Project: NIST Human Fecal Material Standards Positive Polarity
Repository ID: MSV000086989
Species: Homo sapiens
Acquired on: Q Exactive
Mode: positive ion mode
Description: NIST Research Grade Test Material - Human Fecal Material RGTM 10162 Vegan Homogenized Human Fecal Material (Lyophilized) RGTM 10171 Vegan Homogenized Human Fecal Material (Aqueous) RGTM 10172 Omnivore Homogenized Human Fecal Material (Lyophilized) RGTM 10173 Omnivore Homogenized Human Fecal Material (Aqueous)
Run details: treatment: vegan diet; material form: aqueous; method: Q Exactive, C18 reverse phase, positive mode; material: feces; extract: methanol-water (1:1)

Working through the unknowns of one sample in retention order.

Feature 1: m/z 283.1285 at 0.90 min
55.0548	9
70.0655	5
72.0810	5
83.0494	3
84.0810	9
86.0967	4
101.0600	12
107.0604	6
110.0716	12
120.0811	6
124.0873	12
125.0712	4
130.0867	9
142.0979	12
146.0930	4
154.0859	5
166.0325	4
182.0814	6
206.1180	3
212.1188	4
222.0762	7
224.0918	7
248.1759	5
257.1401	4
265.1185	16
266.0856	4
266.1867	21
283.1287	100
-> Ion formula probably C13H19N2O5+. This scan alone may not settle the call. Estimated probability 0.81.
Peak assignments: 55.0548 C4H7+ | 70.0655 C4H8N+ | 72.0810 C4H10N+ | 83.0494 C5H7O+ | 84.0810 C5H10N+ | 86.0967 C5H12N+ | 101.0600 C5H9O2+ | 107.0604 C6H7N2+ | 120.0811 C8H10N+ | 125.0712 C6H9N2O+ | 130.0867 C6H12NO2+ | 154.0859 C8H12NO2+ | 182.0814 C9H12NO3+ | 206.1180 C12H16NO2+ | 222.0762 C11H12NO4+ | 224.0918 C11H14NO4+ | 265.1185 C13H17N2O4+ | 283.1287 precursor

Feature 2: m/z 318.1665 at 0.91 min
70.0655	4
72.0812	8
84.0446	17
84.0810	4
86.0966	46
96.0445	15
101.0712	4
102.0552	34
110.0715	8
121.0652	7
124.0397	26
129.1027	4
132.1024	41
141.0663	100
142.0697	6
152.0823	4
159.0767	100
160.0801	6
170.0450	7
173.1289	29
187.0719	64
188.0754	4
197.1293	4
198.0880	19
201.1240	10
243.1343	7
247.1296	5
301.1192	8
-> Tentatively Gly-Glu-Leu, CC(C)CC(NC(=O)C(CCC(=O)O)NC(=O)CN)C(=O)O or a related isomer (C13H23N3O6, [M+H]+). Estimated probability 0.51.
Peak assignments: 70.0655 C4H8N+ | 72.0812 C4H10N+ | 84.0446 C4H6NO+ | 86.0966 C5H12N+ | 96.0445 C5H6NO+ | 101.0712 C4H9N2O+ | 102.0552 C4H8NO2+ | 110.0715 C5H8N3+ | 121.0652 C8H9O+ | 124.0397 C6H6NO2+ | 129.1027 C6H13N2O+ | 132.1024 C6H14NO2+ | 141.0663 C6H9N2O2+ | 159.0767 C6H11N2O3+ | 170.0450 C7H8NO4+ | 173.1289 C8H17N2O2+ | 187.0719 C7H11N2O4+ | 197.1293 C10H17N2O2+ | 198.0880 C8H12N3O3+ | 201.1240 C9H17N2O3+ | 243.1343 C11H19N2O4+ | 247.1296 C10H19N2O5+
Chance of each structure for C13H23N3O6 [M+H]+: Gly-Glu-Leu, CC(C)CC(NC(=O)C(CCC(=O)O)NC(=O)CN)C(=O)O, p=33% | Gly-Glu-Ile, CCC(C)C(NC(=O)C(CCC(=O)O)NC(=O)CN)C(=O)O, p=9% | not listed, p=58%

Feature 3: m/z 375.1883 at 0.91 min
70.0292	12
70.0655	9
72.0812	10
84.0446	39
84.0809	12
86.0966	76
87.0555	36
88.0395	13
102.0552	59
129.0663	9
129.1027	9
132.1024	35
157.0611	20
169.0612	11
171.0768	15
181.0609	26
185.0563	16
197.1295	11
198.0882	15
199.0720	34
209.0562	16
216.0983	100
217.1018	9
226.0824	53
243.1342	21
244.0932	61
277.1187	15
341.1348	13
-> Tentatively Asn-Glu-Ile, CCC(C)C(NC(=O)C(CCC(=O)O)NC(=O)C(N)CC(N)=O)C(=O)O or a related isomer (C15H26N4O7, [M+H]+). Likely class: Polypeptides. Estimated probability 0.52.
Peak assignments: 70.0292 C3H4NO+ | 70.0655 C4H8N+ | 72.0812 C4H10N+ | 84.0446 C4H6NO+ | 84.0809 C5H10N+ | 86.0966 C5H12N+ | 87.0555 C3H7N2O+ | 88.0395 C3H6NO2+ | 102.0552 C4H8NO2+ | 129.0663 C5H9N2O2+ | 129.1027 C6H13N2O+ | 132.1024 C6H14NO2+ | 157.0611 C6H9N2O3+ | 169.0612 C7H9N2O3+ | 171.0768 C7H11N2O3+ | 181.0609 C8H9N2O3+ | 185.0563 C7H9N2O4+ | 197.1295 C10H17N2O2+ | 198.0882 C8H12N3O3+ | 199.0720 C8H11N2O4+ | 216.0983 C8H14N3O4+ | 226.0824 C9H12N3O4+ | 243.1342 C11H19N2O4+ | 244.0932 C9H14N3O5+ | 277.1187 C14H17N2O4+
Chance of each structure for C15H26N4O7 [M+H]+: Asn-Glu-Ile, CCC(C)C(NC(=O)C(CCC(=O)O)NC(=O)C(N)CC(N)=O)C(=O)O, p=34% | Asn-Glu-Leu, CC(C)CC(NC(=O)C(CCC(=O)O)NC(=O)C(N)CC(N)=O)C(=O)O, p=3% | not listed, p=63%

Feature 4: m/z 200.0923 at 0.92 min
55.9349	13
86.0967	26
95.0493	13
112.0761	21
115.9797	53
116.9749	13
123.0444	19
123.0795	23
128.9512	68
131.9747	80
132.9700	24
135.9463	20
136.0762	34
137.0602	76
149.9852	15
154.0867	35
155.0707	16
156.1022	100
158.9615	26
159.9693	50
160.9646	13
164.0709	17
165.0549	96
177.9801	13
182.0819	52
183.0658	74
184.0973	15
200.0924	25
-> Ion formula probably C9H14NO4+. Estimated probability 0.85.
Peak assignments: 95.0493 C6H7O+ | 123.0444 C7H7O2+ | 137.0602 C8H9O2+ | 154.0867 C8H12NO2+ | 155.0707 C8H11O3+ | 156.1022 C8H14NO2+ | 164.0709 C9H10NO2+ | 165.0549 C9H9O3+ | 182.0819 C9H12NO3+ | 183.0658 C9H11O4+ | 200.0924 precursor

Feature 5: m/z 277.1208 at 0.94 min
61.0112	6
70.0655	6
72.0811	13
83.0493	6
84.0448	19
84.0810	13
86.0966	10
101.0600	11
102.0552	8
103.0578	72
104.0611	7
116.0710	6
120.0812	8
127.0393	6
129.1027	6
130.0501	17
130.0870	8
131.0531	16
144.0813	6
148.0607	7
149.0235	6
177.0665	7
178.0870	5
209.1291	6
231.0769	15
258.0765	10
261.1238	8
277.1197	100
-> Fragments with one fitting formula: 148.0607 C5H10NO4+, 144.0813 C10H10N+, 130.0870 C6H12NO2+, 130.0501 C5H8NO3+, 129.1027 C6H13N2O+, 127.0393 C6H7O3+, 120.0812 C8H10N+, 116.0710 C5H10NO2+, 102.0552 C4H8NO2+, 101.0600 C5H9O2+, 86.0966 C5H12N+, 84.0810 C5H10N+, 84.0448 C4H6NO+, 83.0493 C5H7O+, 72.0811 C4H10N+, 70.0655 C4H8N+.

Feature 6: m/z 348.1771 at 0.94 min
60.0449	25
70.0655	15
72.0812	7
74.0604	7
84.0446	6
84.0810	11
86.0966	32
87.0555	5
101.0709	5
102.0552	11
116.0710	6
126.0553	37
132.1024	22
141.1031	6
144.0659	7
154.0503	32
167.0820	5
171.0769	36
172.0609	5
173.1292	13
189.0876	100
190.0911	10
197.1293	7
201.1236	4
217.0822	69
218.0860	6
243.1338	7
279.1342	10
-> Tentatively Ser-Glu-Ile, CCC(C)C(NC(=O)C(CCC(=O)O)NC(=O)C(N)CO)C(=O)O or a related isomer (C14H25N3O7, [M+H]+). Estimated probability 0.52.
Peak assignments: 60.0449 C2H6NO+ | 70.0655 C4H8N+ | 72.0812 C4H10N+ | 74.0604 C3H8NO+ | 84.0446 C4H6NO+ | 84.0810 C5H10N+ | 86.0966 C5H12N+ | 87.0555 C3H7N2O+ | 101.0709 C4H9N2O+ | 102.0552 C4H8NO2+ | 116.0710 C5H10NO2+ | 126.0553 C6H8NO2+ | 132.1024 C6H14NO2+ | 141.1031 C7H13N2O+ | 144.0659 C6H10NO3+ | 154.0503 C7H8NO3+ | 167.0820 C8H11N2O2+ | 171.0769 C7H11N2O3+ | 172.0609 C7H10NO4+ | 173.1292 C8H17N2O2+ | 189.0876 C7H13N2O4+ | 197.1293 C10H17N2O2+ | 201.1236 C9H17N2O3+ | 217.0822 C8H13N2O5+ | 243.1338 C11H19N2O4+
Chance of each structure for C14H25N3O7 [M+H]+: Ser-Glu-Leu, CC(C)CC(NC(=O)C(CCC(=O)O)NC(=O)C(N)CO)C(=O)O, p=24% | Ser-Glu-Ile, CCC(C)C(NC(=O)C(CCC(=O)O)NC(=O)C(N)CO)C(=O)O, p=7% | not listed, p=69%

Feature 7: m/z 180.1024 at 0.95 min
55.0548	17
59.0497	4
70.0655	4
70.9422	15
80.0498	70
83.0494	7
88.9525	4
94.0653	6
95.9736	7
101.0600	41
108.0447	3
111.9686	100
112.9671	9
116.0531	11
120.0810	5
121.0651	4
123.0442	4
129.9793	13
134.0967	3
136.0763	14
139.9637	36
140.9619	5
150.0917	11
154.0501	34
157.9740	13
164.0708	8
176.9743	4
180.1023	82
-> Ion formula probably C10H14NO2+.

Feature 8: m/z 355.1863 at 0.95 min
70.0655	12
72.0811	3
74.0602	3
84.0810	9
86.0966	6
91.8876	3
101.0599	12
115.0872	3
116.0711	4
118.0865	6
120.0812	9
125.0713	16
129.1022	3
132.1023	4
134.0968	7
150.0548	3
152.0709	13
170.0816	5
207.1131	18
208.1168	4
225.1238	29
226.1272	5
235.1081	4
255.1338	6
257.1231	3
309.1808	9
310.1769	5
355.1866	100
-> Neutral losses: CH2O2 to 309.1808. Formula candidates: C17H27N2O6+, score 0.79. If right, neutral C17H26N2O6, [M+H]+. If C17H27N2O6+: fragment formulas: 309.1808 C16H25N2O4+, 255.1338 C12H19N2O4+, 235.1081 C12H15N2O3+, 225.1238 C11H17N2O3+, 207.1131 C11H15N2O2+, 170.0816 C8H12NO3+, 152.0709 C8H10NO2+, 150.0548 C8H8NO2+, 134.0968 C9H12N+, 132.1023 C6H14NO2+, 129.1022 C6H13N2O+, 125.0713 C6H9N2O+, 120.0812 C8H10N+, 118.0865 C5H12NO2+, 116.0711 C5H10NO2+, 115.0872 C5H11N2O+, 101.0599 C5H9O2+, 86.0966 C5H12N+, 84.0810 C5H10N+, 74.0602 C3H8NO+, 72.0811 C4H10N+, 70.0655 C4H8N+.

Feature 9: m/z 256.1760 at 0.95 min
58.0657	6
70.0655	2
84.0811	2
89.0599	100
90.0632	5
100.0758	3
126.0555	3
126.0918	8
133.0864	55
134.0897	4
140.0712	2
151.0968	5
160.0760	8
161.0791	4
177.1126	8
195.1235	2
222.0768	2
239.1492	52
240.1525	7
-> Likely pentaethylene glycol, OCCOCCOCCOCCOCCO (C10H22O6, [M+NH4]+). Likely class: Organooxygen compounds. Estimated probability 0.88.
Peak assignments: 89.0599 C4H9O2+ (*CCOCCO) | 133.0864 C6H13O3+ (*CCOCCOCCO) | 151.0968 C6H15O4+ (*OCCOCCOCCO) | 177.1126 C8H17O4+ (*CCOCCOCCOCCO) | 239.1492 C10H23O6+
Chance of each structure for C10H22O6 [M+NH4]+: pentaethylene glycol, OCCOCCOCCOCCOCCO, p=88% | not listed, p=12%

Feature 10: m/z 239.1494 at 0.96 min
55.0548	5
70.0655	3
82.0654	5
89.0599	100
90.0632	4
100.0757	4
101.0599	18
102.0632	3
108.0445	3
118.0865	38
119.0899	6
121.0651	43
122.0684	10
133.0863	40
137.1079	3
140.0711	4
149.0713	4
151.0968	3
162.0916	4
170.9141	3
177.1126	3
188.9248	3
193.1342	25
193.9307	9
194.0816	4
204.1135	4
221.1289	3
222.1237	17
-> Tentatively pentaethylene glycol, OCCOCCOCCOCCOCCO or a related isomer (C10H22O6, [M+H]+). Estimated probability 0.58.
Peak assignments: 55.0548 C4H7+ | 89.0599 C4H9O2+ | 101.0599 C5H9O2+ | 121.0651 C8H9O+ | 133.0863 C6H13O3+
Chance of each structure for C10H22O6 [M+H]+: pentaethylene glycol, OCCOCCOCCOCCOCCO, p=45% | not listed, p=55%

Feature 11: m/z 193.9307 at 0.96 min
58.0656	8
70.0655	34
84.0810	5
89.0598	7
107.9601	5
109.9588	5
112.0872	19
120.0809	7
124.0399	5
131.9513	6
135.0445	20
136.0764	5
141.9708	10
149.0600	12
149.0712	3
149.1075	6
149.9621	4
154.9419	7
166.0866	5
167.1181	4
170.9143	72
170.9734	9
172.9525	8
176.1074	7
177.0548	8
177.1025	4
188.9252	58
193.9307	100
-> Probably not a sample metabolite as such: iron adduct ion, FeC3H5NO3Cl+. This scan alone may not settle the call. Estimated probability 0.81.

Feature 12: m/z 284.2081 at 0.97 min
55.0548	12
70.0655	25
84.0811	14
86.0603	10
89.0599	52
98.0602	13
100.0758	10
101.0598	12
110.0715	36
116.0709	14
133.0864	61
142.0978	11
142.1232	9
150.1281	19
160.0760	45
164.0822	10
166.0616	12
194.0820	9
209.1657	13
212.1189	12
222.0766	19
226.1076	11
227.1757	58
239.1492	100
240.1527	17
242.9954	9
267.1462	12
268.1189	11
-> Fragments with one fitting formula: 142.0978 C6H12N3O+, 110.0715 C5H8N3+, 84.0811 C5H10N+, 70.0655 C4H8N+, 55.0548 C4H7+.

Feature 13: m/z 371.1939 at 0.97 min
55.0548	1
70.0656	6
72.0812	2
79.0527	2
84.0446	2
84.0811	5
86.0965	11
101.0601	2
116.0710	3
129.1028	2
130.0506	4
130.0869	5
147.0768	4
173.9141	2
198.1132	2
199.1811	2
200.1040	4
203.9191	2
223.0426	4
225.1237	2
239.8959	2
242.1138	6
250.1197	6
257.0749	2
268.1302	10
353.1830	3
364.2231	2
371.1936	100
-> Neutral losses: H2O to 353.1830. Fragments with one fitting formula: 147.0768 C5H11N2O3+, 130.0869 C6H12NO2+, 130.0506 C5H8NO3+, 129.1028 C6H13N2O+, 116.0710 C5H10NO2+, 101.0601 C5H9O2+, 86.0965 C5H12N+, 84.0811 C5H10N+, 84.0446 C4H6NO+, 72.0812 C4H10N+, 70.0656 C4H8N+, 55.0548 C4H7+. Formula candidates: C16H27N4O6+, score 0.36.

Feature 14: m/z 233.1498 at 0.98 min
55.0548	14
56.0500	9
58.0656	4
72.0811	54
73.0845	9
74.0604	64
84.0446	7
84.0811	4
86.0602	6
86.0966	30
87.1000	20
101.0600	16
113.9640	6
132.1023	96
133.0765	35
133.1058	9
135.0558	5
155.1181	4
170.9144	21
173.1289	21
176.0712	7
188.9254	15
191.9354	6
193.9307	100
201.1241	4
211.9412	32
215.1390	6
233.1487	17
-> Ion C10H21N2O4+, likely [M+H]+ of C10H20N2O4; structure open. Estimated probability 0.91.
Peak assignments: 55.0548 C4H7+ | 56.0500 C3H6N+ | 58.0656 C3H8N+ | 72.0811 C4H10N+ | 74.0604 C3H8NO+ | 84.0446 C4H6NO+ | 86.0602 C4H8NO+ | 86.0966 C5H12N+ | 101.0600 C5H9O2+ | 132.1023 C6H14NO2+ | 133.0765 C8H9N2+ | 135.0558 C7H7N2O+ | 155.1181 C8H15N2O+ | 173.1289 C8H17N2O2+ | 215.1390 C10H19N2O3+ | 233.1487 precursor
Chance of each structure for C10H20N2O4 [M+H]+: COC(=O)C(NC(=O)C(N)C(C)O)C(C)C (in silico), p=23% | not listed, p=77%

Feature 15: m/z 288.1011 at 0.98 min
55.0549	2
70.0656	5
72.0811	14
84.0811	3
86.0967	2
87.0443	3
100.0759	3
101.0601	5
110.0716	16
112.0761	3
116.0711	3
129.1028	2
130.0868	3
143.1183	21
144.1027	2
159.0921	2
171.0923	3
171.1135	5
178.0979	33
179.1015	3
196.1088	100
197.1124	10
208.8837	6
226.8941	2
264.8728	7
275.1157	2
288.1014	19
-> Fragments with one fitting formula: 171.1135 C8H15N2O2+, 143.1183 C7H15N2O+, 110.0716 C5H8N3+, 72.0811 C4H10N+. Formula candidates: C11H18N3O4S+, score 0.11.

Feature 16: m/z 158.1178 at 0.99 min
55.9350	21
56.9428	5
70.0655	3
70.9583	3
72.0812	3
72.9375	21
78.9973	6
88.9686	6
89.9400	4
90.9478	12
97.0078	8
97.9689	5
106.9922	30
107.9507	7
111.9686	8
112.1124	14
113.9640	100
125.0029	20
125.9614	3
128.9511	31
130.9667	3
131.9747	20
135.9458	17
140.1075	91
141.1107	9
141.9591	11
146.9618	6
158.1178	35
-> The ion is C8H16NO2+. Some main peaks are unassigned, so the spectrum may be mixed.

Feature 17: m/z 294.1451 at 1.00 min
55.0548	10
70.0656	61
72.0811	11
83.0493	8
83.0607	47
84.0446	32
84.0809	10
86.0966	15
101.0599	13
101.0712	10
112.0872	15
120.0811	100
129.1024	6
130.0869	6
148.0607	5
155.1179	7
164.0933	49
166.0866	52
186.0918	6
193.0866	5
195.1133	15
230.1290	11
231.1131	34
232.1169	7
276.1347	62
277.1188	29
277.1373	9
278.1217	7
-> Tentatively Gln-Phe, NC(=O)CCC(N)C(=O)NC(Cc1ccccc1)C(=O)O or a related isomer (C14H19N3O4, [M+H]+). Estimated probability 0.69.
Peak assignments: 55.0548 C4H7+ | 70.0656 C4H8N+ | 72.0811 C4H10N+ | 83.0493 C5H7O+ | 83.0607 C4H7N2+ | 84.0446 C4H6NO+ | 84.0809 C5H10N+ | 86.0966 C5H12N+ | 101.0599 C5H9O2+ | 101.0712 C4H9N2O+ | 112.0872 C5H10N3+ | 120.0811 C8H10N+ | 129.1024 C6H13N2O+ | 130.0869 C6H12NO2+ | 148.0607 C5H10NO4+ | 155.1179 C8H15N2O+ | 166.0866 C9H12NO2+ | 186.0918 C12H12NO+ | 193.0866 C11H13O3+ | 195.1133 C10H15N2O2+ | 230.1290 C13H16N3O+ | 231.1131 C13H15N2O2+ | 276.1347 C14H18N3O3+ | 277.1188 C14H17N2O4+
Chance of each structure for C14H19N3O4 [M+H]+: Gln-Phe, NC(=O)CCC(N)C(=O)NC(Cc1ccccc1)C(=O)O, p=69% | not listed, p=31%

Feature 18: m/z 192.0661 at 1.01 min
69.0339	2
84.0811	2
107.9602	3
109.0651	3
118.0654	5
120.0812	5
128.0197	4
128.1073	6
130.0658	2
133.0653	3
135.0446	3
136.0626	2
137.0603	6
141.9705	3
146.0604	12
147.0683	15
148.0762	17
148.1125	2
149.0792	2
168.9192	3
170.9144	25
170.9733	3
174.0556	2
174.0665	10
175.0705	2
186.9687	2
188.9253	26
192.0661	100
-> The ion is C10H10NO3+. Possibly formed in the source.

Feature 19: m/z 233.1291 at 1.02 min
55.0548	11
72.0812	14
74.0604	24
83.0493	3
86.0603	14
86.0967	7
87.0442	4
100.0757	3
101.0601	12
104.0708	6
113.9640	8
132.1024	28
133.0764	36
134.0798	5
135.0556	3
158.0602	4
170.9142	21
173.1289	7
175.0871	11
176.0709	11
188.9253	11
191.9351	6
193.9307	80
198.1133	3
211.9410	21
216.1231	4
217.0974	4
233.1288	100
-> Ion formula probably C13H17N2O2+. The call may need more than this one scan.
